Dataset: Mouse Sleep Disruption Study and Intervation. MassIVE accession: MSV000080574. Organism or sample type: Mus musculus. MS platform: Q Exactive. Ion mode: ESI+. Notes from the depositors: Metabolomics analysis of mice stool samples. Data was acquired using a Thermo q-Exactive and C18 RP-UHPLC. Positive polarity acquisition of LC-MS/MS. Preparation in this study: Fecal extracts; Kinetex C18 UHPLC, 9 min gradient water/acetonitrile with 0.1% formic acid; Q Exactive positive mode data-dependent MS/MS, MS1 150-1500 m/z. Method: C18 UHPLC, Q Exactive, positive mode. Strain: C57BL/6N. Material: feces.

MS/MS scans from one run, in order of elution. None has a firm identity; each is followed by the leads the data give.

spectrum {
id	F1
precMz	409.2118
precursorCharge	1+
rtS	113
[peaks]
pico 60.0448 intens. 4
pico 70.0656 intens. 21 "C4H8N+"
pico 72.0812 intens. 23 "C4H10N+"
pico 81.0337 intens. 2
pico 84.0447 intens. 7 "C4H6NO+"
pico 84.0811 intens. 31 "C5H10N+"
pico 86.0967 intens. 100 "C5H12N+"
pico 87.0998 intens. 4
pico 88.0394 intens. 2
pico 102.0551 intens. 7 "C4H8NO2+"
pico 110.0716 intens. 8 "C5H8N3+"
pico 116.0707 intens. 10 "C5H10NO2+"
pico 120.0810 intens. 59 "C8H10N+"
pico 121.0840 intens. 6
pico 126.0913 intens. 6 "C7H12NO+"
pico 129.1025 intens. 15 "C6H13N2O+"
pico 130.0505 intens. 7 "C5H8NO3+"
pico 130.0865 intens. 14 "C6H12NO2+"
pico 136.0757 intens. 6 "C8H10NO+"
pico 147.0769 intens. 2
pico 148.0609 intens. 15 "C5H10NO4+"
pico 156.0768 intens. 5 "C6H10N3O2+"
pico 156.1014 intens. 4
pico 182.0810 intens. 4 "C9H12NO3+"
pico 183.1129 intens. 5 "C9H15N2O2+"
pico 200.1405 intens. 8 "C9H18N3O2+"
pico 201.1233 intens. 14 "C9H17N2O3+"
pico 229.1180 intens. 4 "C10H17N2O4+"
pico 233.1653 intens. 33 "C14H21N2O+"
pico 234.1684 intens. 8
pico 238.1261 intens. 8 "C13H20NOS+"
pico 261.1604 intens. 13 "C15H21N2O2+"
pico 266.1864 intens. 6 "C14H24N3O2+"
pico 295.1294 intens. 10
pico 324.1986 intens. 5
pico 409.2151 intens. 47 "C16H33N4O6S+ (precursor)"
}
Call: Tentative composition C16H33N4O6S+. Another ion of the same compound would help confirm this. (p = 0.58)

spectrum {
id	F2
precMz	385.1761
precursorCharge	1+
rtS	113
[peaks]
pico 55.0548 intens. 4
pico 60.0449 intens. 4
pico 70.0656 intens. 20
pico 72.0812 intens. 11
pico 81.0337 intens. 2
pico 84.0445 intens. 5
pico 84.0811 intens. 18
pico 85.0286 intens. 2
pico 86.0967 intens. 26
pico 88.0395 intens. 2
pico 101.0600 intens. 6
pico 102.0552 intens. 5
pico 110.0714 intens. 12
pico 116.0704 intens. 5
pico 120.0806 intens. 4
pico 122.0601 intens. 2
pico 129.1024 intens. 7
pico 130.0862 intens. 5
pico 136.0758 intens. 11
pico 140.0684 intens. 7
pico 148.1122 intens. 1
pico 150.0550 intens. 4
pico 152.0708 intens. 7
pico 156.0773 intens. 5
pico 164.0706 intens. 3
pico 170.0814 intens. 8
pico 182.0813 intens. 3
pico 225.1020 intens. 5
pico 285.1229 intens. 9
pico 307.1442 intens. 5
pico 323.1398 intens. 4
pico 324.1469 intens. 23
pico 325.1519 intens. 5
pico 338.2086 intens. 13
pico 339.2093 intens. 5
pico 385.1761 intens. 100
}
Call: Fragments with one fitting formula: 148.1122 C10H14N+, 120.0806 C8H10N+, 116.0704 C5H10NO2+, 102.0552 C4H8NO2+, 88.0395 C3H6NO2+, 86.0967 C5H12N+, 85.0286 C4H5O2+, 84.0811 C5H10N+, 84.0445 C4H6NO+, 72.0812 C4H10N+, 70.0656 C4H8N+, 60.0449 C2H6NO+, 55.0548 C4H7+.

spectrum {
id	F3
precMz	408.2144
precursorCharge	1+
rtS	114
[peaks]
pico 69.0704 intens. 5 "C5H9+"
pico 70.0656 intens. 20 "C4H8N+"
pico 72.0812 intens. 20 "C4H10N+"
pico 84.0447 intens. 10 "C4H6NO+"
pico 84.0810 intens. 24 "C5H10N+"
pico 86.0967 intens. 100 "C5H12N+"
pico 87.1000 intens. 5
pico 88.0395 intens. 5 "C3H6NO2+"
pico 96.0445 intens. 4 "C5H6NO+"
pico 102.0551 intens. 4 "C4H8NO2+"
pico 110.0714 intens. 7 "C5H8N3+"
pico 116.0709 intens. 10 "C5H10NO2+"
pico 120.0810 intens. 57 "C8H10N+"
pico 121.0842 intens. 5
pico 129.1024 intens. 20 "C6H13N2O+"
pico 130.0500 intens. 5 "C5H8NO3+"
pico 130.0865 intens. 10 "C6H12NO2+"
pico 136.0760 intens. 5 "C8H10NO+"
pico 148.0607 intens. 10 "C5H10NO4+"
pico 164.1071 intens. 11 "C10H14NO+"
pico 200.1400 intens. 5 "C9H18N3O2+"
pico 201.1237 intens. 18 "C9H17N2O3+"
pico 210.1131 intens. 6 "C11H16NO3+"
pico 212.1286 intens. 4
pico 230.1391 intens. 7 "C11H20NO4+"
pico 233.1654 intens. 32 "C14H21N2O+"
pico 234.1686 intens. 6
pico 238.1271 intens. 6
pico 261.1610 intens. 12 "C15H21N2O2+"
pico 266.1866 intens. 4
pico 295.1289 intens. 12 "C14H19N2O5+"
pico 323.1967 intens. 29 "C17H27N2O4+ (C3H3NO2 lost)"
pico 324.2009 intens. 7
pico 353.2073 intens. 4
pico 371.2182 intens. 6
pico 389.2254 intens. 4
}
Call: [M+H]+ of C20H29N3O6; a weak lead is Leu-Phe-Glu, CC(C)CC(N)C(=O)NC(Cc1ccccc1)C(=O)NC(CCC(=O)O)C(=O)O or something close to it. (p = 0.52)

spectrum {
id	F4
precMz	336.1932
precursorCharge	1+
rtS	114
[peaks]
pico 69.0702 intens. 4 "C5H9+"
pico 70.0656 intens. 24 "C4H8N+"
pico 72.0812 intens. 10 "C4H10N+"
pico 83.0607 intens. 6 "C4H7N2+"
pico 84.0446 intens. 7 "C4H6NO+"
pico 84.0811 intens. 14 "C5H10N+"
pico 86.0967 intens. 79 "C5H12N+"
pico 87.1001 intens. 3
pico 89.0421 intens. 3
pico 99.0807 intens. 5 "C6H11O+"
pico 110.0713 intens. 4
pico 112.0872 intens. 7 "C5H10N3+"
pico 116.0708 intens. 8 "C5H10NO2+"
pico 120.0810 intens. 56 "C8H10N+"
pico 121.0845 intens. 6
pico 126.0552 intens. 8 "C6H8NO2+"
pico 129.1025 intens. 8 "C6H13N2O+"
pico 130.0500 intens. 3
pico 130.0862 intens. 4
pico 136.0762 intens. 5 "C8H10NO+"
pico 144.0657 intens. 15 "C6H10NO3+"
pico 166.0867 intens. 5 "C9H12NO2+"
pico 173.0944 intens. 3
pico 223.1081 intens. 16 "C11H15N2O3+"
pico 233.1654 intens. 26 "C14H21N2O+"
pico 234.1683 intens. 3
pico 261.1600 intens. 6 "C15H21N2O2+ (C2H5NO2 lost)"
pico 261.1852 intens. 3
pico 262.1894 intens. 3
pico 271.1068 intens. 3
pico 274.1918 intens. 26 "C16H24N3O+ (CH2O3 lost)"
pico 275.1944 intens. 5
pico 277.1185 intens. 4
pico 289.2024 intens. 100
pico 290.2078 intens. 21
pico 291.2178 intens. 5
}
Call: C17H26N3O4+; most likely C17H25N3O4 as [M+H]+. No structure assigned. (p = 0.76).
Ranked candidates for C17H25N3O4 [M+H]+: Leu-Phe-Gly, CC(C)CC(N)C(=O)NC(Cc1ccccc1)C(=O)NCC(=O)O: 21%; Leu-Gly-Phe, CC(C)CC(N)C(=O)NCC(=O)NC(Cc1ccccc1)C(=O)O: 17%; Gly-Leu-Phe, CC(C)CC(NC(=O)CN)C(=O)NC(Cc1ccccc1)C(=O)O: 10%; Ile-Gly-Phe, CCC(C)C(N)C(=O)NCC(=O)NC(Cc1ccccc1)C(=O)O: 5%; Ile-Phe-Gly, CCC(C)C(N)C(=O)NC(Cc1ccccc1)C(=O)NCC(=O)O: 3%; not listed: 44%

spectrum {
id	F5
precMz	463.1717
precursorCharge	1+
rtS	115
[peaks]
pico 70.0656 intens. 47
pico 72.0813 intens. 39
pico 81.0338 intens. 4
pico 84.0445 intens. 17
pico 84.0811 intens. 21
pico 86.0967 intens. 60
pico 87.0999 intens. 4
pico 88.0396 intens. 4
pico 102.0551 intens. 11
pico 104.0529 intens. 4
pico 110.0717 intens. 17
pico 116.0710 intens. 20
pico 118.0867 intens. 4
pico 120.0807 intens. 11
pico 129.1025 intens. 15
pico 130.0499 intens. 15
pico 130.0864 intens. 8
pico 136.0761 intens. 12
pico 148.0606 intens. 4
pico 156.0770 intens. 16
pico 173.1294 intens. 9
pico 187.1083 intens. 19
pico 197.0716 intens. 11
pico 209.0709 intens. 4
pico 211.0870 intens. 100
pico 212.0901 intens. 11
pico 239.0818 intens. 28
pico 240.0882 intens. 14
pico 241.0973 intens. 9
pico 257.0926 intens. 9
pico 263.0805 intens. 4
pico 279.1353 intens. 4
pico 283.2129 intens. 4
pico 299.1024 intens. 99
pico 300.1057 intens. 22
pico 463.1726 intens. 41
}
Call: Reads as metal adduct ion. (p = 0.65)

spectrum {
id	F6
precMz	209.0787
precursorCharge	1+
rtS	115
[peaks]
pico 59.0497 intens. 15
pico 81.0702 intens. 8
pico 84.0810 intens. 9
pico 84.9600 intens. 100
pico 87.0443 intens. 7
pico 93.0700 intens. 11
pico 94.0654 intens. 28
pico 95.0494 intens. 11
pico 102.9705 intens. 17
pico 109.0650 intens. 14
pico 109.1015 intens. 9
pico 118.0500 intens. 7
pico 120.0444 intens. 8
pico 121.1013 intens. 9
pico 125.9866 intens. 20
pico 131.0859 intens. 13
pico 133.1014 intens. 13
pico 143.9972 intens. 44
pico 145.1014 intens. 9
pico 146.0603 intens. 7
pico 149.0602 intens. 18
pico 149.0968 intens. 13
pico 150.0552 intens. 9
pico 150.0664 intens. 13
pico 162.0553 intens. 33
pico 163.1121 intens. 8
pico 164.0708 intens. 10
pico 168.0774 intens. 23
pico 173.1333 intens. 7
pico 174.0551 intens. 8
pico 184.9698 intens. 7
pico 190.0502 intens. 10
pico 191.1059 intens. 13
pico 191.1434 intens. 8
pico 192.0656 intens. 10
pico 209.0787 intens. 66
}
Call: Fragments with one fitting formula: 118.0500 C4H8NO3+, 109.1015 C8H13+, 93.0700 C7H9+, 87.0443 C4H7O2+, 81.0702 C6H9+, 59.0497 C3H7O+.

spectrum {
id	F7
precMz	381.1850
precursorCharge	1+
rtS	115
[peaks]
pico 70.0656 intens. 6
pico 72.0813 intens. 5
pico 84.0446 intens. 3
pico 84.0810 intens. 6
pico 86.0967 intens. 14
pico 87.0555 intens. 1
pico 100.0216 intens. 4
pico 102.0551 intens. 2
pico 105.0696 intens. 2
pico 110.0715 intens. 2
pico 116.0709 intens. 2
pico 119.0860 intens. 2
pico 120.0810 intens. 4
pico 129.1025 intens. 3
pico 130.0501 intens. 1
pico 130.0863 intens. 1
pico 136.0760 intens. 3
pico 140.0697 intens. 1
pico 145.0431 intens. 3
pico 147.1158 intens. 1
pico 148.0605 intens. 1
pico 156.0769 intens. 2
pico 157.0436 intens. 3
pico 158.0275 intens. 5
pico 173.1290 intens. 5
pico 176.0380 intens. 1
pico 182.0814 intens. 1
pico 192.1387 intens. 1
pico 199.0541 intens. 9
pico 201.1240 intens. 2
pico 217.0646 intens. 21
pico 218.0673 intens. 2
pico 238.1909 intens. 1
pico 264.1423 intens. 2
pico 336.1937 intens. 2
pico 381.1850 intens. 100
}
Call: Fragments with one fitting formula: 130.0501 C5H8NO3+, 120.0810 C8H10N+, 119.0860 C9H11+, 116.0709 C5H10NO2+, 105.0696 C8H9+, 102.0551 C4H8NO2+, 86.0967 C5H12N+, 84.0810 C5H10N+, 84.0446 C4H6NO+, 72.0813 C4H10N+, 70.0656 C4H8N+. Formula candidates: C19H29N2O4S+ (93% of fragment height).

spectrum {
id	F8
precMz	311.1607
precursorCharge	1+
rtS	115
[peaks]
pico 55.0549 intens. 3 "C4H7+"
pico 59.0498 intens. 1 "C3H7O+"
pico 70.0656 intens. 1 "C4H8N+"
pico 72.0813 intens. 1 "C4H10N+"
pico 83.0496 intens. 2 "C5H7O+"
pico 84.0811 intens. 2 "C5H10N+"
pico 86.0967 intens. 2 "C5H12N+"
pico 95.0608 intens. 1 "C5H7N2+"
pico 101.0600 intens. 4 "C5H9O2+"
pico 110.0714 intens. 2
pico 111.0553 intens. 1 "C5H7N2O+"
pico 112.0396 intens. 2 "C5H6NO2+"
pico 116.0707 intens. 1 "C5H10NO2+"
pico 120.0813 intens. 1 "C8H10N+"
pico 129.1028 intens. 1 "C6H13N2O+"
pico 149.0714 intens. 1 "C8H9N2O+"
pico 156.0778 intens. 1
pico 175.0875 intens. 1 "C10H11N2O+"
pico 193.0975 intens. 9 "C10H13N2O2+"
pico 194.1022 intens. 1
pico 211.1082 intens. 10 "C10H15N2O3+"
pico 212.1123 intens. 1
pico 222.1136 intens. 1 "C12H16NO3+ (C3H7NO2 lost)"
pico 264.1710 intens. 10
pico 265.1758 intens. 2
pico 266.1819 intens. 1
pico 288.1826 intens. 1
pico 293.1513 intens. 4 "C15H21N2O4+ (H2O lost)"
pico 311.1604 intens. 100 "C15H23N2O5+ (precursor)"
}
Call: Tentative composition C15H23N2O5+. (p = 0.68).
Ranked candidates for C15H22N2O5 [M+H]+: 5-[[3-(4-carboxybutoxy)-2-pyridinyl]amino]pentanoic acid, O=C(O)CCCCNc1ncccc1OCCCCC(=O)O: 31%; O=C(O)CCCCN(CCCCC(=O)O)c1ncccc1O (in silico): 3%; not listed: 66%

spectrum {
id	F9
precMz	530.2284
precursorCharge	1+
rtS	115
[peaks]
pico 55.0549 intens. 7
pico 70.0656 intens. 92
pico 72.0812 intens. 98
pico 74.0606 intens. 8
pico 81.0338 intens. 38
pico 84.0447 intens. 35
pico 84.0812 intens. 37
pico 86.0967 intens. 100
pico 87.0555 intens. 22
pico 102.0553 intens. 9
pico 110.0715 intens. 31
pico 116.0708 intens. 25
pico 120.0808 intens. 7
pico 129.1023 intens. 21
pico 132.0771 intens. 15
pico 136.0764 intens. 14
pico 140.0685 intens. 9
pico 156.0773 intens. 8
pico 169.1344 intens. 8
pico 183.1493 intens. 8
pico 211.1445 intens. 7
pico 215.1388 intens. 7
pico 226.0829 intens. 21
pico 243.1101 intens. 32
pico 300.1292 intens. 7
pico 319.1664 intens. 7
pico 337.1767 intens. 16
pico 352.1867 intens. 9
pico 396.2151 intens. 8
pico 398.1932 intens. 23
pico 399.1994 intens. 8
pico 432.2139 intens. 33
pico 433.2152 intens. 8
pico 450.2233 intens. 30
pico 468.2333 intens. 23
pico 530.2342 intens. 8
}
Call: Fragments with one fitting formula: 169.1344 C9H17N2O+, 136.0764 C8H10NO+, 120.0808 C8H10N+, 116.0708 C5H10NO2+, 102.0553 C4H8NO2+, 87.0555 C3H7N2O+, 86.0967 C5H12N+, 84.0812 C5H10N+, 84.0447 C4H6NO+, 74.0606 C3H8NO+, 72.0812 C4H10N+, 70.0656 C4H8N+, 55.0549 C4H7+.

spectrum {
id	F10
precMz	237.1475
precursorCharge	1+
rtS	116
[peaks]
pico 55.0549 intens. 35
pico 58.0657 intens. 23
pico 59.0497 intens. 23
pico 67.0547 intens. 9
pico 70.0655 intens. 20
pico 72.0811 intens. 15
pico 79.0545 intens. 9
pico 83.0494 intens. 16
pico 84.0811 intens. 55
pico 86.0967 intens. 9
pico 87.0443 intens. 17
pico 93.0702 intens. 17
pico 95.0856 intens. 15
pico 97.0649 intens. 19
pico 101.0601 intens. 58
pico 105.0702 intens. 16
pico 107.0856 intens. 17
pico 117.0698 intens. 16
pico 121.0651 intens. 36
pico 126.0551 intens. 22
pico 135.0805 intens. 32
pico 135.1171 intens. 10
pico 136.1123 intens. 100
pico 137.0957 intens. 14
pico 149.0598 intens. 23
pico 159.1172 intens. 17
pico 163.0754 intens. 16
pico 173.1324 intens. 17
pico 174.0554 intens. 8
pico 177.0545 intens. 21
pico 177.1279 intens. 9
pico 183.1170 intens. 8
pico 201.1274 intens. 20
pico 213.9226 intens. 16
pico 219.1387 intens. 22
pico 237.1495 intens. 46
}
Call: Precursor loses 2 H2O to 201.1274, CH2O2 + H2O to 173.1324. Fragments with one fitting formula: 173.1324 C13H17+, 159.1172 C12H15+, 135.1171 C10H15+, 117.0698 C9H9+, 107.0856 C8H11+, 105.0702 C8H9+, 95.0856 C7H11+, 93.0702 C7H9+, 87.0443 C4H7O2+, 86.0967 C5H12N+, 84.0811 C5H10N+, 79.0545 C6H7+, 72.0811 C4H10N+, 70.0655 C4H8N+, 67.0547 C5H7+, 59.0497 C3H7O+, 58.0657 C3H8N+, 55.0549 C4H7+.

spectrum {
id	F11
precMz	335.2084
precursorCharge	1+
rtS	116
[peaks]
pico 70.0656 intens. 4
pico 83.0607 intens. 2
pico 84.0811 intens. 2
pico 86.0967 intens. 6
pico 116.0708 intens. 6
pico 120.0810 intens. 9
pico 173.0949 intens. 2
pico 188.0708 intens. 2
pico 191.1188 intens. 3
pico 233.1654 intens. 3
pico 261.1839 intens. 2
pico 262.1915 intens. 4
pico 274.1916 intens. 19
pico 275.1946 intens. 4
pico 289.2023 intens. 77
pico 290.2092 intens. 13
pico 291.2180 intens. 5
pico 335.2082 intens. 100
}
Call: Precursor loses CH2O2 to 289.2023. Formula candidates: C17H27N4O3+ (93% of fragment height). The first would be C17H26N4O3 as [M+H]+. Under C17H27N4O3+: fragments: 291.2180 C16H27N4O+, 289.2023 C16H25N4O+, 274.1916 C16H24N3O+, 262.1915 C15H24N3O+, 120.0810 C8H10N+, 116.0708 C5H10NO2+, 86.0967 C5H12N+, 70.0656 C4H8N+.

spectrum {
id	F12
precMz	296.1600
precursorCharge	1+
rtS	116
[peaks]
pico 67.0548 intens. 5 "C5H7+"
pico 70.0656 intens. 19 "C4H8N+"
pico 72.0814 intens. 9 "C4H10N+"
pico 80.0497 intens. 10 "C5H6N+"
pico 84.0448 intens. 3
pico 84.0811 intens. 27 "C5H10N+"
pico 86.0968 intens. 13 "C5H12N+"
pico 91.0544 intens. 3
pico 94.0654 intens. 7 "C6H8N+"
pico 95.0858 intens. 6 "C7H11+"
pico 97.1015 intens. 5 "C7H13+"
pico 101.0599 intens. 5 "C5H9O2+"
pico 110.0715 intens. 9 "C5H8N3+"
pico 116.0711 intens. 3
pico 118.0654 intens. 3
pico 120.0809 intens. 9 "C8H10N+"
pico 122.0603 intens. 2
pico 123.0555 intens. 21 "C6H7N2O+"
pico 125.0966 intens. 3
pico 126.0221 intens. 17
pico 129.1027 intens. 6 "C6H13N2O+"
pico 130.0863 intens. 6 "C6H12NO2+"
pico 134.0966 intens. 14 "C9H12N+"
pico 148.1127 intens. 2
pico 162.1030 intens. 16 "C9H12N3+"
pico 164.0717 intens. 10 "C9H10NO2+"
pico 166.0502 intens. 9 "C8H8NO3+"
pico 180.1022 intens. 96 "C10H14NO2+"
pico 184.0585 intens. 3
pico 197.1283 intens. 8 "C10H17N2O2+ (C4H5NO2 lost)"
pico 232.0999 intens. 2
pico 232.9286 intens. 9
pico 250.9386 intens. 3
pico 260.0951 intens. 19
pico 278.1058 intens. 9
pico 296.1602 intens. 100 "C14H22N3O4+ (precursor)"
}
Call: Tentative composition C14H22N3O4+. A better scan would help confirm this. (p = 0.89).
Ranked candidates for C14H18N2O4 [M+NH4]+: tyrosyl-proline, NC(Cc1ccc(O)cc1)C(=O)N1CCCC1C(=O)O: 12%; prolyltyrosine, O=C(O)C(Cc1ccc(O)cc1)NC(=O)C1CCCN1: 4%; not listed: 84%

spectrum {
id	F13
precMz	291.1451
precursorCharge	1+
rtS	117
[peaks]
pico 69.0703 intens. 2
pico 70.0656 intens. 100 "C4H8N+"
pico 71.0689 intens. 4
pico 72.0812 intens. 2
pico 81.0703 intens. 3
pico 84.0447 intens. 2
pico 84.0811 intens. 9 "C5H10N+"
pico 86.0968 intens. 7 "C5H12N+"
pico 98.0966 intens. 4 "C6H12N+"
pico 110.0713 intens. 2
pico 112.0872 intens. 58 "C5H10N3+"
pico 113.0904 intens. 3
pico 118.0864 intens. 4
pico 132.0844 intens. 9
pico 162.0552 intens. 2
pico 209.1177 intens. 2
pico 230.1391 intens. 2
pico 256.1914 intens. 3
pico 274.2013 intens. 8
pico 291.1456 intens. 19 "C14H19N4O3+ (precursor)"
}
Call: Tentative composition C14H19N4O3+. This spectrum alone may not be enough to confirm it. (p = 0.66).
Ranked candidates for C14H18N4O3 [M+H]+: N=C(N)NCC(O)CC(=O)NC(=O)C=Cc1ccccc1 (in silico): 13%; not listed: 87%

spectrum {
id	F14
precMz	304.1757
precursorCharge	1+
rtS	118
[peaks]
pico 69.0703 intens. 3
pico 70.0655 intens. 11 "C4H8N+"
pico 71.0497 intens. 2
pico 72.0448 intens. 20 "C3H6NO+"
pico 72.0812 intens. 11 "C4H10N+"
pico 84.0447 intens. 4 "C4H6NO+"
pico 84.0811 intens. 16 "C5H10N+"
pico 86.0967 intens. 16 "C5H12N+"
pico 93.0701 intens. 2
pico 95.0856 intens. 2
pico 97.0651 intens. 3
pico 100.0395 intens. 2
pico 102.0552 intens. 3
pico 110.0715 intens. 5
pico 112.0869 intens. 3
pico 116.0704 intens. 5 "C5H10NO2+"
pico 118.0501 intens. 100 "C4H8NO3+"
pico 119.0536 intens. 4
pico 119.0856 intens. 3
pico 120.0808 intens. 4 "C8H10N+"
pico 125.0961 intens. 2
pico 129.1027 intens. 6
pico 130.0499 intens. 2
pico 130.0866 intens. 5 "C6H12NO2+"
pico 156.0776 intens. 2
pico 158.1180 intens. 6 "C8H16NO2+"
pico 159.0919 intens. 4
pico 188.0706 intens. 8 "C11H10NO2+"
pico 205.0987 intens. 4
pico 229.1915 intens. 3
pico 240.1593 intens. 2
pico 258.1698 intens. 4 "C13H24NO4+ (CH2O2 lost)"
pico 287.1389 intens. 2
pico 304.1744 intens. 14 "C14H26NO6+ (precursor)"
}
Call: Tentative composition C14H26NO6+. This spectrum alone may not be enough to confirm it. (p = 0.64)

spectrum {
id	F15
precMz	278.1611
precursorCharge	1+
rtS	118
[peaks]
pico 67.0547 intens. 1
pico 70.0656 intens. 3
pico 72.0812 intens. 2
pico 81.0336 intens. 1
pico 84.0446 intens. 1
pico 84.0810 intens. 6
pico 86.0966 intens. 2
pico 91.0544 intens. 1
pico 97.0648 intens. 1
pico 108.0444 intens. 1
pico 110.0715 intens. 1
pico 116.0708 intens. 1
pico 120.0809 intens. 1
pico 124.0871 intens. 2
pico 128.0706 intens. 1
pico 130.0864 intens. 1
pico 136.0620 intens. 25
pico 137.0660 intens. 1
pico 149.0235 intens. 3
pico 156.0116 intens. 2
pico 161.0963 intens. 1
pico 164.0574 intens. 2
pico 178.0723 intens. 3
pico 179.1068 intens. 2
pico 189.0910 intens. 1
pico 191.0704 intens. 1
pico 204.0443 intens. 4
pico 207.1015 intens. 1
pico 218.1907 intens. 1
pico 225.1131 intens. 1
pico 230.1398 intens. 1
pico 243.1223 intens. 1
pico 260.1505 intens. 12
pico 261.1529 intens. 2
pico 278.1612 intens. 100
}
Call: Tentative composition C12H24NO6+. This spectrum alone may not be enough to confirm it.

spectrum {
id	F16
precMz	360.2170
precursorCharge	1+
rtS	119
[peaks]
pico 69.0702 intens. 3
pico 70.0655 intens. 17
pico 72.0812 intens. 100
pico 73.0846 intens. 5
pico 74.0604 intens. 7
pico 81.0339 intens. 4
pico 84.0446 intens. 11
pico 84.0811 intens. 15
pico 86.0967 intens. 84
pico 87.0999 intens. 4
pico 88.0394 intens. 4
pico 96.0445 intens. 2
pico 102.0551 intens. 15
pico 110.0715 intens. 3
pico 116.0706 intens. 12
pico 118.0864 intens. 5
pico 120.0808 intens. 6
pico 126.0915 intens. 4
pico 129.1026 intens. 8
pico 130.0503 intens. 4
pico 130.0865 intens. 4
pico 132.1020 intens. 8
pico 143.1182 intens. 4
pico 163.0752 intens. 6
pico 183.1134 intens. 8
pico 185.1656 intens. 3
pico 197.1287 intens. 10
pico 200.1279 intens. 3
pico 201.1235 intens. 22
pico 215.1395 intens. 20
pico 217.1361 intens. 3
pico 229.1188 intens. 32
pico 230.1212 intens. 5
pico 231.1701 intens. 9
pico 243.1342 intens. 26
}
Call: Fragments with one fitting formula: 120.0808 C8H10N+, 116.0706 C5H10NO2+, 102.0551 C4H8NO2+, 86.0967 C5H12N+, 84.0811 C5H10N+, 84.0446 C4H6NO+, 74.0604 C3H8NO+, 72.0812 C4H10N+, 70.0655 C4H8N+.
